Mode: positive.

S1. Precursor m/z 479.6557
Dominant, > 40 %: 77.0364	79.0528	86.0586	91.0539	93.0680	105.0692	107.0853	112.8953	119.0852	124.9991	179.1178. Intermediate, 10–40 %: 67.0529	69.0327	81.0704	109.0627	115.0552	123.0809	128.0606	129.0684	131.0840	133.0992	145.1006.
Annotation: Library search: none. Formula: undetermined. Fragments with one fitting formula: 123.0809 C8H11O+, 119.0852 C9H11+, 107.0853 C8H11+, 91.0539 C7H7+, 81.0704 C6H9+. Commonly read as 91.0539 (benzyl or tropylium), though other structures fit. Eluted at 6.6 min.

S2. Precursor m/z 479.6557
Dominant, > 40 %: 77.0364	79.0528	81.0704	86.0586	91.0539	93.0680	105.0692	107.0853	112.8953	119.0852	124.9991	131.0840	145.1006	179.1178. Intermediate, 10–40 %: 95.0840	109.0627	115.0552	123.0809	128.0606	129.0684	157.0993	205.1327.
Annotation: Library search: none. Formula: undetermined. Fragments with one fitting formula: 123.0809 C8H11O+, 119.0852 C9H11+, 107.0853 C8H11+, 91.0539 C7H7+, 81.0704 C6H9+. Commonly read as 91.0539 (benzyl or tropylium), though other structures fit. Eluted at 6.7 min.

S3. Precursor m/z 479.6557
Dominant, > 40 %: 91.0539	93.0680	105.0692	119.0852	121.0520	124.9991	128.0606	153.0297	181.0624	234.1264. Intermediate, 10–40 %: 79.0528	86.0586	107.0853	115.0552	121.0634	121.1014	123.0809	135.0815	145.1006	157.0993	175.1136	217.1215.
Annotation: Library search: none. Formula: undetermined. Fragments with one fitting formula: 153.0297 C6H5N2O3+, 123.0809 C8H11O+, 121.1014 C9H13+, 119.0852 C9H11+, 107.0853 C8H11+, 91.0539 C7H7+. Commonly read as 91.0539 (benzyl or tropylium), though other structures fit. Eluted at 6.7 min.

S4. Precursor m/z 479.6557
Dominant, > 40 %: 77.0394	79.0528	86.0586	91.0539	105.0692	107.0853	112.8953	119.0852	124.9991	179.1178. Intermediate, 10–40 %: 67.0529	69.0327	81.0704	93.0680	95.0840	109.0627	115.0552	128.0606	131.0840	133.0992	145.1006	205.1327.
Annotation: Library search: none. Formula: undetermined. Fragments with one fitting formula: 119.0852 C9H11+, 107.0853 C8H11+, 91.0539 C7H7+, 81.0704 C6H9+. Commonly read as 91.0539 (benzyl or tropylium), though other structures fit. Eluted at 6.7 min.

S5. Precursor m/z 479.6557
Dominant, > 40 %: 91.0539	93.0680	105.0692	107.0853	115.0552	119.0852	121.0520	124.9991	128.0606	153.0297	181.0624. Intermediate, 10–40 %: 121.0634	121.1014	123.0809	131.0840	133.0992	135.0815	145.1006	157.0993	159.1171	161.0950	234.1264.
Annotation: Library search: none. Formula: undetermined. Fragments with one fitting formula: 159.1171 C12H15+, 153.0297 C6H5N2O3+, 123.0809 C8H11O+, 121.1014 C9H13+, 119.0852 C9H11+, 107.0853 C8H11+, 91.0539 C7H7+. Commonly read as 91.0539 (benzyl or tropylium), though other structures fit. Eluted at 6.7 min.

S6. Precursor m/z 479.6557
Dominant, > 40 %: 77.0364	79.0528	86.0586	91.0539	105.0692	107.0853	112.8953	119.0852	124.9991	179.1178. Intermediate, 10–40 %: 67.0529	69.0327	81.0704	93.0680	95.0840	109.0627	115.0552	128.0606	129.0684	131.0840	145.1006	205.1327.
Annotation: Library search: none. Formula: undetermined. Fragments with one fitting formula: 119.0852 C9H11+, 107.0853 C8H11+, 91.0539 C7H7+, 81.0704 C6H9+. Commonly read as 91.0539 (benzyl or tropylium), though other structures fit. Eluted at 6.7 min.

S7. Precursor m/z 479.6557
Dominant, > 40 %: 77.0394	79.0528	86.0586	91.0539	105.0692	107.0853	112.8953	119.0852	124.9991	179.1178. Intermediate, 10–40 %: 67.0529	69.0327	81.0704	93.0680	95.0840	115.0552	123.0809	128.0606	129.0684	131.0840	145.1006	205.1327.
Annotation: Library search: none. Formula: undetermined. Fragments with one fitting formula: 123.0809 C8H11O+, 119.0852 C9H11+, 107.0853 C8H11+, 91.0539 C7H7+, 81.0704 C6H9+. Commonly read as 91.0539 (benzyl or tropylium), though other structures fit. Eluted at 6.7 min.

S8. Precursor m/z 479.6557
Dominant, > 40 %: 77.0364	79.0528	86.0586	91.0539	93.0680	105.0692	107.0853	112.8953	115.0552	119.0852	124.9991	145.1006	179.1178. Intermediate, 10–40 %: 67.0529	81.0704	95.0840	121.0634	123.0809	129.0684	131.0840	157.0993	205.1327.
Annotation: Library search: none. Formula: undetermined. Fragments with one fitting formula: 123.0809 C8H11O+, 119.0852 C9H11+, 107.0853 C8H11+, 91.0539 C7H7+, 81.0704 C6H9+. Commonly read as 91.0539 (benzyl or tropylium), though other structures fit. Eluted at 6.7 min.

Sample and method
Source given for the study: Water
Preparation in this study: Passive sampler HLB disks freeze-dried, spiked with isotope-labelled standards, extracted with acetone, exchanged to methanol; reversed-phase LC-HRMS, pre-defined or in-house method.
Method: in-house method, reversed-phase LC-HRMS
Material: drinking water passive sampler extract
Accession: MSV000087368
